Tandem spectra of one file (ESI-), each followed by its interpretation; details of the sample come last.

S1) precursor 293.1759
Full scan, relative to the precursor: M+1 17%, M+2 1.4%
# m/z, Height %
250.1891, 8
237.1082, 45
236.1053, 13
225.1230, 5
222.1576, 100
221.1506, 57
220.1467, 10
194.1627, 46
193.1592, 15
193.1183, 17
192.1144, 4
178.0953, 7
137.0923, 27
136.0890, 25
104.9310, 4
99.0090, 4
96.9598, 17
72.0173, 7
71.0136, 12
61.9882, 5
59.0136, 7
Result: Ion formula probably C17H25O4-. Much of the strong signal is not assigned to this ion. RT 4.5 min. Collision energy 35.

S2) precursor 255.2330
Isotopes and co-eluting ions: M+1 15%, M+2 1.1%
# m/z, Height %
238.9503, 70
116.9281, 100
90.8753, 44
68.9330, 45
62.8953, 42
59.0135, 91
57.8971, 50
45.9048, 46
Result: Ion formula probably C16H31O2-. Much of the strong signal is not assigned to this ion. RT 4.5 min. Collision energy 35.

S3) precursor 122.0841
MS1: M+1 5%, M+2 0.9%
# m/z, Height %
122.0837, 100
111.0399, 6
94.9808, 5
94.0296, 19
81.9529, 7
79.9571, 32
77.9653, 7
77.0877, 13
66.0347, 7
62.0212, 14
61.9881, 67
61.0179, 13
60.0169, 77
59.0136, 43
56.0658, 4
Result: Reads as inorganic or metal-containing ion. This scan alone may not settle the call. RT 4.5 min. Collision energy 35.

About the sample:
Organism: Homo sapiens
Acquired on: Thermo Orbitrap Fusion Lumos Tribrid
Preparation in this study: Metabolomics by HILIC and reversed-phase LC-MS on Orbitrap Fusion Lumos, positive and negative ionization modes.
This injection: treatment: untreated control; method: HILIC negative mode; material: CAR-T cells; health: leukemia, short-term responder to CD19 CAR T therapy
Study: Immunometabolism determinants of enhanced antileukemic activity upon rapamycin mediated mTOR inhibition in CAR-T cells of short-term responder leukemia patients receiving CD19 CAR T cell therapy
